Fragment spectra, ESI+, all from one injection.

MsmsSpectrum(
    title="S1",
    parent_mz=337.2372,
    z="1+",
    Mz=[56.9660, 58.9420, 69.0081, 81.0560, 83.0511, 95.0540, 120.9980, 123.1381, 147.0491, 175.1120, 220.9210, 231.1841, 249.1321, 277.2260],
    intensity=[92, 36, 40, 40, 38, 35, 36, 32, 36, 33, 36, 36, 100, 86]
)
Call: The ion is C20H33O4+. This scan alone may not settle the call. Much of the strong signal is not assigned to this ion. Eluted at 2257 s.

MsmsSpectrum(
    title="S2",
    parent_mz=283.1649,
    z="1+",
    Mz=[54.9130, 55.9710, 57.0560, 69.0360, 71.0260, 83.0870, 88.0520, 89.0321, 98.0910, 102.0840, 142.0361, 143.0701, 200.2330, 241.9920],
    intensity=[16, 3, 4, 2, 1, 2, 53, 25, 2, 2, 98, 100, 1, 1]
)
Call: Tentative composition C14H23N2O4+. This scan alone may not settle the call. Eluted at 2261 s.
Chance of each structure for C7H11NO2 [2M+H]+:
1-morpholin-4-ylprop-2-en-1-one, C=CC(=O)N1CCOCC1, p=24%
something else, p=76%
Assigned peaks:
m/z 143.0701 C7H11O3+
m/z 142.0361 C5H6N2O3+•

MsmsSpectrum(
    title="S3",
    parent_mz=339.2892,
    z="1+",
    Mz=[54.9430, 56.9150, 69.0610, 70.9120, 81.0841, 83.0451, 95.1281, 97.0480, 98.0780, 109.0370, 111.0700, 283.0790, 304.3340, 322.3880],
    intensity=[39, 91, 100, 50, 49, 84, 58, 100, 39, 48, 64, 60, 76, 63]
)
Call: Tentative composition C21H39O3+. This scan alone may not settle the call. Much of the strong signal is not assigned to this ion. Eluted at 2257 s.

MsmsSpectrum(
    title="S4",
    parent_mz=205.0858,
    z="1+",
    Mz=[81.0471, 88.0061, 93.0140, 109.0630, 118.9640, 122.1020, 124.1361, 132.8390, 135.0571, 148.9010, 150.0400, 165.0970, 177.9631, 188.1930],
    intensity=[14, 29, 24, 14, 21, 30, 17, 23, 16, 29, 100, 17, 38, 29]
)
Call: Not annotated. Eluted at 2257 s.

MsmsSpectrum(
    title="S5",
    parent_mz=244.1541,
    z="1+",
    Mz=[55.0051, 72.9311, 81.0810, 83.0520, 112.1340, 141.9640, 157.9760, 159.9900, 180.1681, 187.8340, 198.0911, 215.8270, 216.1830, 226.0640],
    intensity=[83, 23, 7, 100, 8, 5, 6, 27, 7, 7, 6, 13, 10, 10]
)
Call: Tentative composition C12H22NO4+. Much of the strong signal is not assigned to this ion. Eluted at 2257 s.

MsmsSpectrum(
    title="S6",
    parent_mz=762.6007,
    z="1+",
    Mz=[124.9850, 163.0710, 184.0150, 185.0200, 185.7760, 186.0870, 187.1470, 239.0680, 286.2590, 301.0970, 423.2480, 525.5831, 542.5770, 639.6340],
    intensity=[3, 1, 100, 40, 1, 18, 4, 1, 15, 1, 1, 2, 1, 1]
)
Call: Tentative composition C42H85NO8P+. This scan alone may not settle the call. Eluted at 2257 s.
Assigned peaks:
m/z 187.1470 C14H19+
m/z 184.0150 C7H7NO3P+

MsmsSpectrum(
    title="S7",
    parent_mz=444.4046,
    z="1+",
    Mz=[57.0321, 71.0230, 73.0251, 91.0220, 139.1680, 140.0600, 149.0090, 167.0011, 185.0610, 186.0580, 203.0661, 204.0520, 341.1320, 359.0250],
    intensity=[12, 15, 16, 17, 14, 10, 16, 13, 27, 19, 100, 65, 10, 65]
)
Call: Tentative composition C26H54NO4+. Much of the strong signal is not assigned to this ion. Eluted at 2261 s.

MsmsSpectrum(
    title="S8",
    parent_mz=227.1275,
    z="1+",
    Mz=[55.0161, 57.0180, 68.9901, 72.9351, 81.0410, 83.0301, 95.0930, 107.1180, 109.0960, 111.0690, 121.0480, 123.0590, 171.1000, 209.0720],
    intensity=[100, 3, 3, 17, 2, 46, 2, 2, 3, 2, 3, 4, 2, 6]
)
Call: The ion is C12H19O4+. This scan alone may not settle the call. Much of the strong signal is not assigned to this ion. Eluted at 2256 s.

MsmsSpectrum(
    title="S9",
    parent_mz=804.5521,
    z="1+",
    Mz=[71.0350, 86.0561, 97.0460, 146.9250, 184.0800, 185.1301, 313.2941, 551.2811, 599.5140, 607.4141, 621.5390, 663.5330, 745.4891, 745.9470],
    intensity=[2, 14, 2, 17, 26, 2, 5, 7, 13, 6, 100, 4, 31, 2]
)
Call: Ion C44H80NNaO8P+, likely [M+Na]+ of C44H80NO8P; structure open. This scan alone may not settle the call. Eluted at 2257 s.
Assigned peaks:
m/z 621.5390 C37H74NaO5+

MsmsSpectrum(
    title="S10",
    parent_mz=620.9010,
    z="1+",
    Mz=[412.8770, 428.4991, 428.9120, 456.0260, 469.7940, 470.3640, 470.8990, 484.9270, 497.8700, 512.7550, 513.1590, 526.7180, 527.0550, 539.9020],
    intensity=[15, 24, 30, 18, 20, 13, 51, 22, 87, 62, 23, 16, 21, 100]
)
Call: Likely inorganic or metal-containing ion. Eluted at 2257 s.

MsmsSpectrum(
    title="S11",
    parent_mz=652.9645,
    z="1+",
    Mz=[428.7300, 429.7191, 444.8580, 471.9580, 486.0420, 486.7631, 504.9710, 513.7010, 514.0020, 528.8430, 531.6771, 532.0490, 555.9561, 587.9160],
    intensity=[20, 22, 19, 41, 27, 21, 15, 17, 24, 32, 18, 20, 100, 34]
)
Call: Likely inorganic or metal-containing ion. Eluted at 2259 s.

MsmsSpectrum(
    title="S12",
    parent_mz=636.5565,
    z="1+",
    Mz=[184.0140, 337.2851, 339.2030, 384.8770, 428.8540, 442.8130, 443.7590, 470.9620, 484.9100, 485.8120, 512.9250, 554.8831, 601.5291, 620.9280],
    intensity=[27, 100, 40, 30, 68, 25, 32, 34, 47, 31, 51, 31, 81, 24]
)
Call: Tentative composition C39H74NO5+. Much of the strong signal is not assigned to this ion. Eluted at 2257 s.

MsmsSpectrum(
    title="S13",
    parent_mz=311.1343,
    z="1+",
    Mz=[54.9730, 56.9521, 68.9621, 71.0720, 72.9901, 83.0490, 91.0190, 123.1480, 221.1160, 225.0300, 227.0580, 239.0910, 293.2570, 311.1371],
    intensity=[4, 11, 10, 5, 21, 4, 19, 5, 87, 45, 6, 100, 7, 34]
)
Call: Likely siloxane background ion. This scan alone may not settle the call. Eluted at 2256 s.

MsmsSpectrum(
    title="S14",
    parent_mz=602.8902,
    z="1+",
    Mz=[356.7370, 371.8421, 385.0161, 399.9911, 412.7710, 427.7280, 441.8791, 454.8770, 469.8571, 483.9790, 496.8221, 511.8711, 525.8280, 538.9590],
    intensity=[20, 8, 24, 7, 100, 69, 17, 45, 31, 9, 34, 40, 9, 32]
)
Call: Likely inorganic or metal-containing ion. Eluted at 2260 s.

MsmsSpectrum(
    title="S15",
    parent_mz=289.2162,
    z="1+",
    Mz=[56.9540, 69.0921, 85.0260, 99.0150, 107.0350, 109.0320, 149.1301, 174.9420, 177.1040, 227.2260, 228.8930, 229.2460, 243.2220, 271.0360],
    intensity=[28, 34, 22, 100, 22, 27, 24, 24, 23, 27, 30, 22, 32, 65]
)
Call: Tentative composition C19H29O2+. Much of the strong signal is not assigned to this ion. Eluted at 2260 s.

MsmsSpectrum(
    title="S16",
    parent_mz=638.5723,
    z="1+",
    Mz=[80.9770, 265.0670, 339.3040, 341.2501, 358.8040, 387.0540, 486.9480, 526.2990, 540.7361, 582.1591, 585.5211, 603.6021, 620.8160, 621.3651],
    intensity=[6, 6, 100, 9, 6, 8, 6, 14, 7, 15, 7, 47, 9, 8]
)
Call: Tentative composition C39H76NO5+. Eluted at 2257 s.
Assigned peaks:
m/z 585.5211 C39H69O3+ loss of 2 H2O + NH3
m/z 339.3040 C25H39+

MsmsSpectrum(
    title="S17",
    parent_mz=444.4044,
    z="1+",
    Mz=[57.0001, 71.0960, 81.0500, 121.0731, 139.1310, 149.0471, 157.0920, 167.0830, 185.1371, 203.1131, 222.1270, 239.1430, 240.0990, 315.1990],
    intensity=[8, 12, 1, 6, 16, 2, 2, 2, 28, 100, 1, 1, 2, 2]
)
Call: The ion is C26H54NO4+. This scan alone may not settle the call. Much of the strong signal is not assigned to this ion. Eluted at 2260 s.

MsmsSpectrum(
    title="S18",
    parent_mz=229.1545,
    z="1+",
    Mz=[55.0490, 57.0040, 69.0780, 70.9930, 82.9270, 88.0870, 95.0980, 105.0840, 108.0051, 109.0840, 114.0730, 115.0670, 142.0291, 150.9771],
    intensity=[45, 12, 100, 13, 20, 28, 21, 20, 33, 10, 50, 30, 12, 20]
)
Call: Tentative composition C11H21N2O3+. This scan alone may not settle the call. Eluted at 2261 s.

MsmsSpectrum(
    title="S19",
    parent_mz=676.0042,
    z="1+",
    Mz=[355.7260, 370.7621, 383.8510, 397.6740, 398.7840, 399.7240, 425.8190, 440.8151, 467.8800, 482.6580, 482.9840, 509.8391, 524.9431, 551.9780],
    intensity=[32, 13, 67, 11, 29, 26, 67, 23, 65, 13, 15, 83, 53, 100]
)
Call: Likely inorganic or metal-containing ion. Eluted at 2261 s.

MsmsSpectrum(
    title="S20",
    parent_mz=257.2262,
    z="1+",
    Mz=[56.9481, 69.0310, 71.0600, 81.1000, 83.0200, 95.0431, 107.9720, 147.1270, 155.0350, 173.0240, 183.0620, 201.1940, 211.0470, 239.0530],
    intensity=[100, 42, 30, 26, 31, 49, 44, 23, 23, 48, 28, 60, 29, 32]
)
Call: No annotation. Eluted at 2256 s.

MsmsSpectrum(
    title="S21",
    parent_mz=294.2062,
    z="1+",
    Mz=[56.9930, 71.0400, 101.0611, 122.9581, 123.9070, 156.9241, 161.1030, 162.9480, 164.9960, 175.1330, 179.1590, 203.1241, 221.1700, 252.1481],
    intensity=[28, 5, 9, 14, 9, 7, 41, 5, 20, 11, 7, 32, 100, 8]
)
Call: Tentative composition C17H28NO3+. Much of the strong signal is not assigned to this ion. Eluted at 2261 s.

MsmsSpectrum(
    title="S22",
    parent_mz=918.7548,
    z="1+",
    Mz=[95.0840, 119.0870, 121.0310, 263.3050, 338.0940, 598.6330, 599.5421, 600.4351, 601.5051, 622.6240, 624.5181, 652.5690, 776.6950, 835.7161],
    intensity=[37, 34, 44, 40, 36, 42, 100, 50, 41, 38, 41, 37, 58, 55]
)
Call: The ion is C59H100NO6+. Eluted at 2257 s.

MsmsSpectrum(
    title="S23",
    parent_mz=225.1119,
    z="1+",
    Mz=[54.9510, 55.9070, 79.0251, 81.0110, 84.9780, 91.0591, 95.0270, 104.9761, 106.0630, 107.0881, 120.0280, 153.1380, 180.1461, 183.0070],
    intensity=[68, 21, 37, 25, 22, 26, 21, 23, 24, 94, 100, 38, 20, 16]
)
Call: The ion is C12H17O4+. This scan alone may not settle the call. Much of the strong signal is not assigned to this ion. Eluted at 2257 s.

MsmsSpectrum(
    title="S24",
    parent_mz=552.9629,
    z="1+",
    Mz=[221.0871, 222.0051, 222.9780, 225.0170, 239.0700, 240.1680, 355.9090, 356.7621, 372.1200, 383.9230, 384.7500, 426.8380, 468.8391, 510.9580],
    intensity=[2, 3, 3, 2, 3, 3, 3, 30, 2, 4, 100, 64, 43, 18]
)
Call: Likely inorganic or metal-containing ion. Eluted at 2260 s.

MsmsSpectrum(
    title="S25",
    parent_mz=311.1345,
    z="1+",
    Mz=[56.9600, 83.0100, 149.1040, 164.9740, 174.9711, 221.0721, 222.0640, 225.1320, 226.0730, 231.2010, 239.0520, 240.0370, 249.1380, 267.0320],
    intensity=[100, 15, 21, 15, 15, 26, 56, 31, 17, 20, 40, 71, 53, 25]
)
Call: Likely siloxane background ion. This scan alone may not settle the call. Eluted at 2259 s.

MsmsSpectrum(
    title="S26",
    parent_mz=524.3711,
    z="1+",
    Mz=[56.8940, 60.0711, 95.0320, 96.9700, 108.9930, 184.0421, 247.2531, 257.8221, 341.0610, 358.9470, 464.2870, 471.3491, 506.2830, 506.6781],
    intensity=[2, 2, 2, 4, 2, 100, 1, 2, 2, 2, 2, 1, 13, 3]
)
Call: The ion is C26H55NO7P+. This scan alone may not settle the call. Eluted at 2261 s.

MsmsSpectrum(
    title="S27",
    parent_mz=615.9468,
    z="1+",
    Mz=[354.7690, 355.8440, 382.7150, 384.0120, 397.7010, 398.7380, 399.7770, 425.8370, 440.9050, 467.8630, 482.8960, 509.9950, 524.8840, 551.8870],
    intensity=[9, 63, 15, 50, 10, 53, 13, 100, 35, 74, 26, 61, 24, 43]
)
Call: Likely inorganic or metal-containing ion. Eluted at 2259 s.

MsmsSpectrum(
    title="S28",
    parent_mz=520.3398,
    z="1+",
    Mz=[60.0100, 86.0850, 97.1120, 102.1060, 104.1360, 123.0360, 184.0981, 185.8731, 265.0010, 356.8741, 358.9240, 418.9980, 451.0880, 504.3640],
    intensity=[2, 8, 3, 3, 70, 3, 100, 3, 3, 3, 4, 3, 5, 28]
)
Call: The ion is C26H51NO7P+. This scan alone may not settle the call. Eluted at 2257 s.

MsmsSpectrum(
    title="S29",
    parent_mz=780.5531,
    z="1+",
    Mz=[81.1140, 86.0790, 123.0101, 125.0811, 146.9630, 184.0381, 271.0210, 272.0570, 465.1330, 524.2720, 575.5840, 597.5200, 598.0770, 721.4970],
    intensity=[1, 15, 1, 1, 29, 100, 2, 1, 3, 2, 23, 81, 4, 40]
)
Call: Tentative composition C44H79NO8P+. This scan alone may not settle the call. Eluted at 2256 s.

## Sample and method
Species: Homo sapiens
Instrument: Orbitrap Eclipse
Run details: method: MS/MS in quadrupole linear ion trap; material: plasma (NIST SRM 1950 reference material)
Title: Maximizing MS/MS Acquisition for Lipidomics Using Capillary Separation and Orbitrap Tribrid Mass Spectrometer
Keywords: lipidomics, nanoLC, tribrid instrument
MassIVE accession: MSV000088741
